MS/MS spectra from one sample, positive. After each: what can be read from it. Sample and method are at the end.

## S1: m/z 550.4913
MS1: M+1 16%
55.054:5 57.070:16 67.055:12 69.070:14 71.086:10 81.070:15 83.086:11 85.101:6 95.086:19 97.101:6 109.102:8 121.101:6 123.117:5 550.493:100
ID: Ion formula probably C35H65O4+. Observed at 669 s. Collision energy 35.

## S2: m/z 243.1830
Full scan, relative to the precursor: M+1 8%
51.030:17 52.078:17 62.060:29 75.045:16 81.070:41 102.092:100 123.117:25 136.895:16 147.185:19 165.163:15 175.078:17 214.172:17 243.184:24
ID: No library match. Formula: undetermined. By mass alone: 102.092 C5H12NO+, 81.070 C6H9+, 62.060 C2H8NO+. Observed at 307 s. Collision energy 35.

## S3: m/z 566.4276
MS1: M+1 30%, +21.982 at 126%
58.914:10 114.092:31[C6H12NO+] 115.051:9[C4H7N2O2+] 127.165:10 209.166:21[C12H21N2O+] 361.918:9 379.790:10 466.178:10 473.859:13 548.417:19[C30H54N5O4+ loss of H2O] 566.428:100[C30H56N5O5+ precursor]
ID: Tentatively O=C1CCCCCNC(=O)CCCCCNC(=O)CCCCCNC(=O)CCCCCNC(=O)CCCCCN1 (C30H55N5O5, [M+H]+). This scan alone may not settle the call. Confidence 0.53. Observed at 491 s. Collision energy 35.
Structure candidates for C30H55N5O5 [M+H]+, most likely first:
  O=C1CCCCCNC(=O)CCCCCNC(=O)CCCCCNC(=O)CCCCCNC(=O)CCCCCN1 0.53
  other 0.47

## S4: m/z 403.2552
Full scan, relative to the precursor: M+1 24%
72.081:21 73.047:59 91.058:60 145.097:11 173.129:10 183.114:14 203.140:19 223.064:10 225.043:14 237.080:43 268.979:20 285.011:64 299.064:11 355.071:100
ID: Reads as siloxane background ion. Confidence 0.95. Observed at 410 s. Collision energy 35.

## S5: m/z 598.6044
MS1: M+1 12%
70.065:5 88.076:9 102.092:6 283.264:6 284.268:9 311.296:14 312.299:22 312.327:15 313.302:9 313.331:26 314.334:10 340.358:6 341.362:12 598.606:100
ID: Ion formula probably C38H78NO3+. The selected precursor is its M+2 isotope peak. Observed at 675 s. Collision energy 35.

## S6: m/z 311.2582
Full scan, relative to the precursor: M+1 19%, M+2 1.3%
55.055:36[C4H7+] 57.034:22[C3H5O+] 57.070:17[C4H9+] 67.055:26[C5H7+] 69.070:44[C5H9+] 79.055:12[C6H7+] 81.070:43[C6H9+] 83.086:29[C6H11+] 85.065:13[C5H9O+] 93.070:21[C7H9+] 95.086:31[C7H11+] 97.101:15[C7H13+] 121.101:14[C9H13+] 311.259:100[C19H35O3+ precursor]
ID: Ion formula C19H35O3+; adduct and structure open. Likely class: Glycerolipids. This scan alone may not settle the call. Confidence 0.98. Observed at 633 s. Collision energy 35.

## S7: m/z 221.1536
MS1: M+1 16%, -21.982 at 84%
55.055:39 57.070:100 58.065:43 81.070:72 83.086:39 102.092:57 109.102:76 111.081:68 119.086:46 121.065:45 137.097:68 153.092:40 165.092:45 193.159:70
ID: The ion at 111.081 would be the monomer if this is a proton-bound dimer. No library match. Formula: undetermined. Mass differences fit CO to 193.159, C4H8 to 165.092, C5H8 to 153.092. By mass alone: 137.097 C9H13O+, 121.065 C8H9O+, 119.086 C9H11+, 111.081 C7H11O+, 109.102 C8H13+, 83.086 C6H11+, 81.070 C6H9+, 58.065 C3H8N+, 57.070 C4H9+, 55.055 C4H7+. Observed at 321 s. Collision energy 35.

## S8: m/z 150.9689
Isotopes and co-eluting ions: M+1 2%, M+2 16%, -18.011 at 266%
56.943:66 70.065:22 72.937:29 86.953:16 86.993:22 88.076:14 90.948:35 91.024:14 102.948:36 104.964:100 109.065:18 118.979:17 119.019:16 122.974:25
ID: Reads as inorganic or metal-containing ion. Confidence 0.80. Observed at 593 s. Collision energy 35.

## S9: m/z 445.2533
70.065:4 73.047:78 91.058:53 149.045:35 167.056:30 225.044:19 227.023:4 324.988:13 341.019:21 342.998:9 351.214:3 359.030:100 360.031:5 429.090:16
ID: Reads as siloxane background ion. Confidence 0.95. The spectrum may be mixed. Observed at 323 s. Collision energy 35.

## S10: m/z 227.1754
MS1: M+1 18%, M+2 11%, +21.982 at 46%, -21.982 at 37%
55.054:40[C4H7+] 57.070:26[C4H9+] 69.070:70[C5H9+] 79.054:44[C6H7+] 84.960:33 87.023:25 87.911:21 95.086:33[C7H11+] 114.092:48[C6H12NO+] 172.795:26 203.055:25 227.176:100[C12H23N2O2+ precursor]
ID: Ion formula probably C12H23N2O2+. Confidence 0.86. Observed at 336 s. Collision energy 35.

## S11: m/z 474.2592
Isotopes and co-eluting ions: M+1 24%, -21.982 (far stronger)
67.055:8[C5H7+] 69.070:15[C5H9+] 81.070:12[C6H9+] 83.086:12[C6H11+] 93.070:6[C7H9+] 95.086:10[C7H11+] 120.967:69 121.102:7[C9H13+] 135.117:6[C10H15+] 164.009:65[C2H8NNaO4P+] 311.259:83[C19H35O3+] 333.242:7[C19H34NaO3+] 431.218:100[C19H37NaO7P+ loss of C2H5N] 474.261:73[C21H42NNaO7P+ precursor]
ID: Tentatively the lipid LPE 16:1 (C21H42NO7P, [M+Na]+). This ion alone may not settle the call. Confidence 0.53. Observed at 633 s. Collision energy 35.

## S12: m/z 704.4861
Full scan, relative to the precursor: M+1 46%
67.055:12[C5H7+] 69.070:12[C5H9+] 81.070:17[C6H9+] 83.086:12[C6H11+] 95.086:18[C7H11+] 97.102:11[C7H13+] 109.101:8[C8H13+] 121.102:10[C9H13+] 135.117:8[C10H15+] 311.260:9[C19H35O3+] 353.270:100[C21H37O4+] 563.469:45[C35H63O5+] 563.507:27[C36H67O4+] 575.506:13
ID: Ion formula probably C37H71NO9P+. Confidence 0.80. Observed at 635 s. Collision energy 35.

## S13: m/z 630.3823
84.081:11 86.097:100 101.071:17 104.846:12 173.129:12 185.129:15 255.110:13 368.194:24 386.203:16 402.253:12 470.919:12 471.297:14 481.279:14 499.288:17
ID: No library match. Formula: undetermined. By mass alone: 101.071 C4H9N2O+, 86.097 C5H12N+, 84.081 C5H10N+. The spectrum may be mixed. Observed at 477 s. Collision energy 35.

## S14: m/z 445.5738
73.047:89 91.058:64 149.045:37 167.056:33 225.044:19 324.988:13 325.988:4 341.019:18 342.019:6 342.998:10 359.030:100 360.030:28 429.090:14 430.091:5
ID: Reads as multiply charged ion. This ion alone may not settle the call. Confidence 0.90. The spectrum may be mixed. Observed at 424 s. Collision energy 35.

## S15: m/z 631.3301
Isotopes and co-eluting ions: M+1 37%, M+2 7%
72.081:49[C4H10N+] 86.097:100[C5H12N+] 149.979:17 149.996:17 185.165:52[C10H21N2O+] 213.160:21[C11H21N2O2+] 216.867:16 247.129:17[C10H19N2O5+] 361.712:16 385.212:17[C19H31NO7+•] 394.661:16 401.167:19[C16H25N4O8+] 523.337:16 631.331:57[C27H47N6O11+ precursor]
ID: C27H47N6O11+; most likely C27H46N6O11 as [M+H]+. No structure assigned. This scan alone may not settle the call. Confidence 0.93. Observed at 449 s. Collision energy 35.

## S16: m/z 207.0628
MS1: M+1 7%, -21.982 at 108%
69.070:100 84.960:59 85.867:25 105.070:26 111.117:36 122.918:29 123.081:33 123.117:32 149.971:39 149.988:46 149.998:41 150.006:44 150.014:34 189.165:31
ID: Ion formula C9H12NaO4+; adduct and structure open. This ion alone may not settle the call. Much of the strong signal is not assigned to this ion. Observed at 361 s. Collision energy 35.

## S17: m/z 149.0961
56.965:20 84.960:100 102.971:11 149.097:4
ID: Ion formula probably C10H13O+. Much of the strong signal is not assigned to this ion. The spectrum may be mixed. Observed at 583 s. Collision energy 35.

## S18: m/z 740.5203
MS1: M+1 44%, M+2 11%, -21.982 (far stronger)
67.055:7[C5H7+] 69.070:7[C5H9+] 71.086:10[C5H11+] 81.070:11[C6H9+] 83.086:8[C6H11+] 95.086:14[C7H11+] 109.102:9[C8H13+] 120.967:83 164.009:100[C2H8NNaO4P+] 551.505:9 577.521:30 599.503:40[C37H68NaO4+] 697.480:35[C37H71NaO8P+ loss of C2H5N] 740.522:92[C39H76NNaO8P+ precursor]
ID: C39H76NNaO8P+; most likely C39H76NO8P as [M+Na]+. No structure assigned. Likely class: Glycerophospholipids. Confidence 0.88. Observed at 633 s. Collision energy 35.

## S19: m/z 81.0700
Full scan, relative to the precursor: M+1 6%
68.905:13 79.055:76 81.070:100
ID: Ion formula C6H9+; adduct and structure open. This scan alone may not settle the call. Observed at 388 s. Collision energy 35.

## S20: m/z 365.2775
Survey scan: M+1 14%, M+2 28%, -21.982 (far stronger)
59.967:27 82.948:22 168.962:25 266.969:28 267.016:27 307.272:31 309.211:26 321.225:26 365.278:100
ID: Ion formula probably C19H38N2NaO3+. This scan alone may not settle the call. Observed at 595 s. Collision energy 35.

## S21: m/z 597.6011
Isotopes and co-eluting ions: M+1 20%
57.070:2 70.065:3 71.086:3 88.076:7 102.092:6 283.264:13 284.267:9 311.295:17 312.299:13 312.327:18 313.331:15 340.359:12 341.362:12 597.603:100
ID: Ion formula C38H78NO3+; adduct and structure open. The selected precursor is its M+1 isotope peak. Confidence 0.97. Observed at 660 s. Collision energy 35.

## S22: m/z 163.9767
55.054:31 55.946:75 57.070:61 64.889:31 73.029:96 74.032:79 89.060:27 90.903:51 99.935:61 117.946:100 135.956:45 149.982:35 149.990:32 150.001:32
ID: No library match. Formula: undetermined. Observed at 549 s. Collision energy 35.

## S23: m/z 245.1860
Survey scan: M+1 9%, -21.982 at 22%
69.070:13[C5H9+] 86.097:100[C5H12N+] 124.951:3 144.102:3
ID: C12H25N2O3+; most likely C12H24N2O3 as [M+H]+. No structure assigned. Confidence 0.77. Observed at 383 s. Collision energy 35.
Structure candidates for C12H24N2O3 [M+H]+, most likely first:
  Leucylleucine, CC(C)CC(N)C(=O)NC(CC(C)C)C(=O)O 0.32
  H-Leu-Ile-OH, CCC(C)C(NC(=O)C(N)CC(C)C)C(=O)O 0.11
  H-Ile-Leu-OH, CCC(C)C(N)C(=O)NC(CC(C)C)C(=O)O 0.04
  other 0.53

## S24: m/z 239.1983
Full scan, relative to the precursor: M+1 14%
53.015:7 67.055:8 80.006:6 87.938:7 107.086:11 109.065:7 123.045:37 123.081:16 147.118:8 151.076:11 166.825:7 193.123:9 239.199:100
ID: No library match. Candidate ion formulas, none certain: C13H28NaO2+ (score 0.09, explains 50%). Observed at 529 s. Collision energy 35.

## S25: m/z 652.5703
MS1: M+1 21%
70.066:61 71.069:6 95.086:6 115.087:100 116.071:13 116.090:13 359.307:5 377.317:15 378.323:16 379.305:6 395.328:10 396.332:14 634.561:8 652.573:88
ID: C39H75N2O5+; most likely C39H74N2O5 as [M+H]+. No structure assigned. Likely class: Carboxylic acids and derivatives. The selected precursor is its M+1 isotope peak. Confidence 0.86. Observed at 637 s. Collision energy 35.

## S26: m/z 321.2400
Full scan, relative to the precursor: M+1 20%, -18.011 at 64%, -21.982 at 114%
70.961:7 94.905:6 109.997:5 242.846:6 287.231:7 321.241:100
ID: Ion formula C18H34NaO3+; adduct and structure open. This ion alone may not settle the call. Observed at 650 s. Collision energy 35.

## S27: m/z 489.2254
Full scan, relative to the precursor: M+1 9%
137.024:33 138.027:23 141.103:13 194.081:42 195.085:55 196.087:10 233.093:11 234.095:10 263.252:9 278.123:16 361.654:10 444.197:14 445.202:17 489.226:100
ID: Ion formula probably C24H31N4O7+. The selected precursor is its M+2 isotope peak. Confidence 0.71. Observed at 488 s. Collision energy 35.

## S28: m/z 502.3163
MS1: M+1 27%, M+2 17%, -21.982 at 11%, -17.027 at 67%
57.070:17[C4H9+] 71.086:40[C5H11+] 85.101:18[C6H13+] 89.060:82 121.065:53[C8H9O+] 133.087:58 133.102:100[C10H13+] 147.081:18[C10H11O+] 149.096:21[C10H13O+] 165.092:28[C10H13O2+] 247.206:21[C17H27O+] 291.233:33[C19H31O2+] 359.208:70 485.349:70
ID: Tentatively CCCc1ccc(C2OC(C(O)CO)C3OC(c4ccc(CCC)cc4)OC(CCC)C3O2)cc1 or a related isomer (C29H40O6, [M+NH4]+). Confidence 0.58. Observed at 653 s. Collision energy 35.
Structure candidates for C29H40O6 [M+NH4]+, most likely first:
  CCCc1ccc(C2OC(C(O)CO)C3OC(c4ccc(CCC)cc4)OC(CCC)C3O2)cc1 0.24
  other 0.76

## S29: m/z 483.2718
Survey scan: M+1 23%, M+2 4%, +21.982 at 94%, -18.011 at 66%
55.054:3 57.034:4[C3H5O+] 57.070:5[C4H9+] 67.055:5[C5H7+] 69.070:10[C5H9+] 81.070:11[C6H9+] 83.086:8[C6H11+] 93.070:4[C7H9+] 95.086:7[C7H11+] 97.101:5[C7H13+] 107.086:3 121.101:5[C9H13+] 135.117:7[C10H15+] 311.259:100[C19H35O3+]
ID: Tentatively the lipid LPG 16:1 (C22H43O9P, [M+H]+). Confidence 0.51. Observed at 641 s. Collision energy 35.

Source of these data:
Source: Vibrio cholerae
Mass spectrometer: Thermo Fusion Orbitrap
Study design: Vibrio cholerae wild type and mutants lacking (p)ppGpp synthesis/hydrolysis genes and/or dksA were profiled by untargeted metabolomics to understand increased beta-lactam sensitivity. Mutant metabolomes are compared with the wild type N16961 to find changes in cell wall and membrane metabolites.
Material: bacterial cells
Method: rp pos
Strain: N16961 background
This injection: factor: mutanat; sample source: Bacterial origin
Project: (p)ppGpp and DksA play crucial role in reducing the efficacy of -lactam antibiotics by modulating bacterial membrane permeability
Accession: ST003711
